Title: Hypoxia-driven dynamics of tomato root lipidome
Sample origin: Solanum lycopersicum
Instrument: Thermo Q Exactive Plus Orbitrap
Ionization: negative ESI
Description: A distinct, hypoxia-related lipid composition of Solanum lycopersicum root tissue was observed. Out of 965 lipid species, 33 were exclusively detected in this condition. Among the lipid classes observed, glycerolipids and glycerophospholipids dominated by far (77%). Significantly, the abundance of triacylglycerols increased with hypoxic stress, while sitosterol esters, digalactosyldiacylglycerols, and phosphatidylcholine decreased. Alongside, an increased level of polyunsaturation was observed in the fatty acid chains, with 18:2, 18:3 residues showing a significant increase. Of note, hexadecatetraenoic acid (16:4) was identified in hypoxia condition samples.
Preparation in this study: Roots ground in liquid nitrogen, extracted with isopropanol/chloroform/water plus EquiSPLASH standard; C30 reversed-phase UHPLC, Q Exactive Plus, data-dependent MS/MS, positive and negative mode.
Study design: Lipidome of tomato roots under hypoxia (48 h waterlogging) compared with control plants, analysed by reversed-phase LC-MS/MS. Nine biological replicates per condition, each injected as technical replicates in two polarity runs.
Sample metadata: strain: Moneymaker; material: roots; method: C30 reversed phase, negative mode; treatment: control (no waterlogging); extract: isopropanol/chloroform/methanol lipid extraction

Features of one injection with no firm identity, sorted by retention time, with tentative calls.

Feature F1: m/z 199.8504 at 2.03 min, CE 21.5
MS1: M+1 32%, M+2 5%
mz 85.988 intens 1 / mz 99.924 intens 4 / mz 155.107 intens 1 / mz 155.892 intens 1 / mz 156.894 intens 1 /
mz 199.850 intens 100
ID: Likely inorganic or metal-containing ion.

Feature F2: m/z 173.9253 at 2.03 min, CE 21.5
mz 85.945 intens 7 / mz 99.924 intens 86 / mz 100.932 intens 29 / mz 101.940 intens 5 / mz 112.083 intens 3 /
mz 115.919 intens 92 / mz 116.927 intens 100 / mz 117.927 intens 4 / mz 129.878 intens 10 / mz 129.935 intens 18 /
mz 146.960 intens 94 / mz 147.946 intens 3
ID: Likely inorganic or metal-containing ion.

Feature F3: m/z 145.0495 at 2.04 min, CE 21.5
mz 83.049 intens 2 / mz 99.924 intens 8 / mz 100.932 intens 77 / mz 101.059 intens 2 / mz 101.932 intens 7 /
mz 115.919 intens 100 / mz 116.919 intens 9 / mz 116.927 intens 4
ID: Likely inorganic or metal-containing ion. The spectrum may be mixed.

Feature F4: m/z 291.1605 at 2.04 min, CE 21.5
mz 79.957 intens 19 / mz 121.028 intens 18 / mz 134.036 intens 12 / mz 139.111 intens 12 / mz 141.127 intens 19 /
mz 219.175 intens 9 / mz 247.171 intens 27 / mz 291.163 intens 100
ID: Ion formula probably C17H23O4-. This scan alone may not settle the call. The spectrum may be mixed.

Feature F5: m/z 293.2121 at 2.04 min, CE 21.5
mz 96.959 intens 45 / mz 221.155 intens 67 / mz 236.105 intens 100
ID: Ion formula C18H29O3-; adduct and structure open. This scan alone may not settle the call. The spectrum may be mixed.

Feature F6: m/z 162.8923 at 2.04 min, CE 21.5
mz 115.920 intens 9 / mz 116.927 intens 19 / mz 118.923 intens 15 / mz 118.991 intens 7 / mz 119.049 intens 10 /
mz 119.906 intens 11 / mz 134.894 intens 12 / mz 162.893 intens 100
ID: Likely inorganic or metal-containing ion. The spectrum may be mixed.

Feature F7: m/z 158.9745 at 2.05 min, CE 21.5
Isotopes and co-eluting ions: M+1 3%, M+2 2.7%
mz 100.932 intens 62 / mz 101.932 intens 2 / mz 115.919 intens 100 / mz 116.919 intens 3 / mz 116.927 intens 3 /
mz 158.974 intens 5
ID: Likely inorganic or metal-containing ion.

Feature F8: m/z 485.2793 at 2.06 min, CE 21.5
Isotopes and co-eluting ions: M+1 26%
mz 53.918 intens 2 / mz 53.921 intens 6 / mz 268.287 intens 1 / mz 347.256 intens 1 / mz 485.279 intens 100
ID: Ion formula probably C22H44O9P-. What was isolated is the M+2 isotope of that ion.

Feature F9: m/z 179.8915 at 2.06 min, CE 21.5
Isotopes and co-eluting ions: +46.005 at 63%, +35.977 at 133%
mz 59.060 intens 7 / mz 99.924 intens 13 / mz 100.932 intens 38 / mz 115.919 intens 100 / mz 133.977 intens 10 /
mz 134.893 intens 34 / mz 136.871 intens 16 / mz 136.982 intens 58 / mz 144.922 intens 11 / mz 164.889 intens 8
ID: Likely inorganic or metal-containing ion.

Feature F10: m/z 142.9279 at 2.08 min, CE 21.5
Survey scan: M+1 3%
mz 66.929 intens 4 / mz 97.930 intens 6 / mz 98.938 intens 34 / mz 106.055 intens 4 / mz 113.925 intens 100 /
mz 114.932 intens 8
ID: Likely inorganic or metal-containing ion. This scan alone may not settle the call.

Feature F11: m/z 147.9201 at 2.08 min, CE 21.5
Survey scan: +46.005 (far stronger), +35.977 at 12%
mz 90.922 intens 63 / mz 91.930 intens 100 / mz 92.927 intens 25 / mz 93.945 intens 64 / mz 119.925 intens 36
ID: Likely inorganic or metal-containing ion.

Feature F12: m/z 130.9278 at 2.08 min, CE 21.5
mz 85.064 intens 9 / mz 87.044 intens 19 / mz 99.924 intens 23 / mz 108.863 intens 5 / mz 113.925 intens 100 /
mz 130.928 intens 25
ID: Likely inorganic or metal-containing ion.

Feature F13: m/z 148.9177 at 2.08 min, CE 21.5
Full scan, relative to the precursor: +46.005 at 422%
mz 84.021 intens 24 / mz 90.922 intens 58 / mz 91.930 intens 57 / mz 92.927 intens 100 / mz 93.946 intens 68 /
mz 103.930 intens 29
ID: Likely inorganic or metal-containing ion.

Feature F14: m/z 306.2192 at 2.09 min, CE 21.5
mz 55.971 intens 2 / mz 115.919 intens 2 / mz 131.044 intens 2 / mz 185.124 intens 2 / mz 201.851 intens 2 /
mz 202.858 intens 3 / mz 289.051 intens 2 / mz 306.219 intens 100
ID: Ion formula C16H33O3S-; adduct and structure open. What was isolated is the M+1 isotope of that ion.

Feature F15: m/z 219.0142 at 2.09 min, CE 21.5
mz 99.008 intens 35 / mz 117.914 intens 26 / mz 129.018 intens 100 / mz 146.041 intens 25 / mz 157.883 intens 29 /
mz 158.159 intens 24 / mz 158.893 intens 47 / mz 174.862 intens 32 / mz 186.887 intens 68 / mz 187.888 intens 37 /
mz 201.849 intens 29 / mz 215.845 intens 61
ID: Likely inorganic or metal-containing ion.

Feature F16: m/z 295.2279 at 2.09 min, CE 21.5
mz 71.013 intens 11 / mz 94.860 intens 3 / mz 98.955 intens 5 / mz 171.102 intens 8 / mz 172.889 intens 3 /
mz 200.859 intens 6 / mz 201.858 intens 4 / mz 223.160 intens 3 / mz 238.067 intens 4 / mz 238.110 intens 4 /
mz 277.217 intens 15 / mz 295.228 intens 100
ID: Ion formula C18H31O3-; adduct and structure open. The spectrum may be mixed.
